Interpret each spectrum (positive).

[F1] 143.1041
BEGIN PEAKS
MZ=83.021|INT=2
MZ=83.083|INT=7
MZ=84.952|INT=2
MZ=85.061|INT=17
MZ=88.927|INT=1
MZ=90.942|INT=1
MZ=95.081|INT=2
MZ=97.097|INT=16
MZ=106.934|INT=2
MZ=107.083|INT=21
MZ=109.045|INT=2
MZ=112.920|INT=2
MZ=121.013|INT=2
MZ=125.093|INT=61 C6H14NaO+ (H2O lost)
MZ=126.090|INT=3
MZ=131.001|INT=1
MZ=143.105|INT=100 precursor
END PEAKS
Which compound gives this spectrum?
Best ion formula, uncertain: C6H16NaO2+. Another ion of the same compound would help confirm this. Retention 88 s.

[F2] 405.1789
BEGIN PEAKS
MZ=149.058|INT=3
MZ=151.035|INT=5
MZ=163.060|INT=5
MZ=181.029|INT=5
MZ=181.054|INT=12
MZ=198.077|INT=4
MZ=199.064|INT=16
MZ=200.066|INT=4
MZ=201.149|INT=3
MZ=217.075|INT=44 C15H9N2+
MZ=232.102|INT=3
MZ=233.097|INT=4
MZ=235.086|INT=12 C15H11N2O+
MZ=243.053|INT=4
MZ=243.083|INT=5
MZ=245.070|INT=84 C16H9N2O+
MZ=246.073|INT=10
MZ=247.079|INT=5
MZ=248.009|INT=5
MZ=263.079|INT=100 C16H11N2O2+
MZ=266.004|INT=4
MZ=269.094|INT=6 C20H13O+
MZ=302.108|INT=4
MZ=303.090|INT=6
MZ=305.054|INT=3
MZ=311.058|INT=3
MZ=315.117|INT=8
MZ=341.161|INT=9 C23H21N2O+ (CH2O2 + H2O lost)
MZ=342.170|INT=5
MZ=345.085|INT=4
MZ=347.093|INT=3
MZ=359.120|INT=4
MZ=359.173|INT=14 C23H23N2O2+ (CH2O2 lost)
MZ=360.184|INT=7
MZ=368.121|INT=4
MZ=405.175|INT=4 precursor
END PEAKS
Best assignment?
Best ion formula, uncertain: C24H25N2O4+. This scan alone may not settle the call. Retention 90 s.

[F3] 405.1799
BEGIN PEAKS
MZ=115.037|INT=3
MZ=126.059|INT=3
MZ=149.065|INT=2
MZ=156.010|INT=3
MZ=163.075|INT=3
MZ=199.063|INT=15
MZ=217.076|INT=21 C15H9N2+
MZ=233.046|INT=2
MZ=235.086|INT=4 C15H11N2O+
MZ=244.878|INT=3
MZ=245.069|INT=100 C16H9N2O+
MZ=246.058|INT=2
MZ=246.087|INT=2
MZ=255.046|INT=2
MZ=263.080|INT=40 C16H11N2O2+
MZ=264.082|INT=5
MZ=265.074|INT=2
MZ=279.062|INT=3
MZ=283.023|INT=2
MZ=298.021|INT=3
MZ=324.158|INT=2
MZ=328.108|INT=3
MZ=341.167|INT=4
MZ=341.356|INT=4
MZ=342.170|INT=4
MZ=359.171|INT=23 C23H23N2O2+ (CH2O2 lost)
MZ=360.177|INT=4
MZ=370.048|INT=3
MZ=377.959|INT=2
MZ=384.431|INT=2
MZ=384.913|INT=2
MZ=388.142|INT=2
END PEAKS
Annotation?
Best ion formula, uncertain: C24H25N2O4+. This scan alone may not settle the call. Retention 91 s.

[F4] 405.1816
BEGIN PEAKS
MZ=105.032|INT=4 C7H5O+
MZ=125.093|INT=4
MZ=146.113|INT=3
MZ=149.045|INT=3
MZ=163.073|INT=5 C10H11O2+
MZ=181.049|INT=10 C9H9O4+
MZ=199.064|INT=24
MZ=205.890|INT=4
MZ=213.051|INT=7
MZ=217.073|INT=23 C15H9N2+
MZ=227.061|INT=11
MZ=228.047|INT=5
MZ=235.086|INT=5 C15H11N2O+
MZ=244.060|INT=4 C13H10NO4+
MZ=245.009|INT=3
MZ=245.070|INT=100 C16H9N2O+
MZ=245.966|INT=3
MZ=246.075|INT=16
MZ=251.014|INT=4
MZ=263.079|INT=71 C16H11N2O2+
MZ=263.121|INT=5
MZ=264.085|INT=6
MZ=265.046|INT=3
MZ=266.059|INT=4
MZ=267.055|INT=3
MZ=280.175|INT=3
MZ=286.096|INT=8
MZ=327.188|INT=3
MZ=329.110|INT=8
MZ=341.161|INT=5
MZ=359.136|INT=4
MZ=359.175|INT=19 C23H23N2O2+ (CH2O2 lost)
MZ=360.181|INT=6
MZ=377.058|INT=3
MZ=385.049|INT=5
MZ=405.185|INT=16
END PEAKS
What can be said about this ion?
Best ion formula, uncertain: C24H25N2O4+. This scan alone may not settle the call. Retention 91 s.

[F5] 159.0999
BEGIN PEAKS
MZ=85.019|INT=5
MZ=90.936|INT=4
MZ=95.085|INT=9 C7H11+ (CH2O2 + H2O lost)
MZ=97.062|INT=29
MZ=101.056|INT=6
MZ=106.956|INT=5
MZ=106.989|INT=6
MZ=123.080|INT=17 C8H11O+ (2 H2O lost)
MZ=125.001|INT=12
MZ=125.959|INT=6
MZ=135.947|INT=4
MZ=136.061|INT=7
MZ=141.089|INT=100 C8H13O2+ (H2O lost)
MZ=142.095|INT=4
MZ=143.972|INT=10
MZ=143.996|INT=4
MZ=146.963|INT=8
MZ=147.052|INT=8
END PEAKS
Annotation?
Likely formula C8H14O3 ([M+H]+, ion C8H15O3+). This scan alone may not settle the call. Retention 104 s.

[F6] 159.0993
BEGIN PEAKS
MZ=97.061|INT=17 C4H10NaO+ (C2H6O2 lost)
MZ=107.048|INT=4
MZ=116.975|INT=4
MZ=123.082|INT=4
MZ=124.997|INT=6
MZ=127.993|INT=4
MZ=128.952|INT=11
MZ=131.051|INT=6
MZ=135.944|INT=3
MZ=139.049|INT=4
MZ=141.088|INT=100 C6H14NaO2+ (H2O lost)
MZ=142.102|INT=7
MZ=156.994|INT=4
END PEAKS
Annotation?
Best ion formula, uncertain: C6H16NaO3+. Another ion of the same compound would help confirm this. Retention 104 s.

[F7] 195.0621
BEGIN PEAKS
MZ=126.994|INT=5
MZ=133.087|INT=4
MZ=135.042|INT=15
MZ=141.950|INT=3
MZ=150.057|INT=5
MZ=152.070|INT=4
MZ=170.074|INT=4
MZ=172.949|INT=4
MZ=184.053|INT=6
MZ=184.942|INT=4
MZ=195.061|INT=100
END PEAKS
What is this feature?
Best ion formula, uncertain: C8H12NaO4+. This scan alone may not settle the call. Retention 113 s.

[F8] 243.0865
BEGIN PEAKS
MZ=105.046|INT=6
MZ=109.090|INT=7
MZ=115.034|INT=8
MZ=123.046|INT=6
MZ=125.021|INT=13 C6H5O3+
MZ=133.025|INT=7
MZ=135.062|INT=5
MZ=137.058|INT=13 C8H9O2+
MZ=140.043|INT=20
MZ=141.047|INT=6
MZ=148.050|INT=9
MZ=155.067|INT=100
MZ=156.068|INT=7
MZ=165.050|INT=33
MZ=166.057|INT=9
MZ=173.080|INT=26 C8H13O4+ (C3H2O2 lost)
MZ=179.069|INT=13 C10H11O3+ (CH2O2 + H2O lost)
MZ=180.040|INT=6
MZ=181.049|INT=66 C9H9O4+ (C2H6O2 lost)
MZ=182.114|INT=6
MZ=183.059|INT=15
MZ=183.097|INT=8
MZ=193.048|INT=28 C10H9O4+ (CH6O2 lost)
MZ=195.070|INT=21
MZ=197.084|INT=14
MZ=207.064|INT=35 C11H11O4+ (2 H2O lost)
MZ=221.073|INT=9
MZ=223.095|INT=6
MZ=223.969|INT=13
MZ=225.047|INT=6
MZ=225.074|INT=51 C11H13O5+ (H2O lost)
MZ=225.260|INT=5
MZ=226.091|INT=9
MZ=227.114|INT=8
MZ=239.989|INT=5
MZ=243.085|INT=66 precursor
END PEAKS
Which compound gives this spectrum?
The ion is C11H15O6+. Retention 115 s.
Candidates for C11H14O6 [M+H]+, with the chance of each: 2,3-dihydroxy-1-(4-hydroxy-3,5-dimethoxyphenyl)propan-1-one, COc1cc(C(=O)C(O)CO)cc(OC)c1O, p=22%; COc1cc(C(=O)C(O)CO)cc(CO)c1O, p=8%; 4-hydroxy-3-methoxy-5-(1,2,3-trihydroxypropyl)benzaldehyde, COc1cc(C=O)cc(C(O)C(O)CO)c1O, p=6%; none of these, p=64%

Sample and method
Sample origin: Homo sapiens
Acquired on: maXis
Clinical group: healthy
Material: skin
Title: DrugMetabolism
Tags: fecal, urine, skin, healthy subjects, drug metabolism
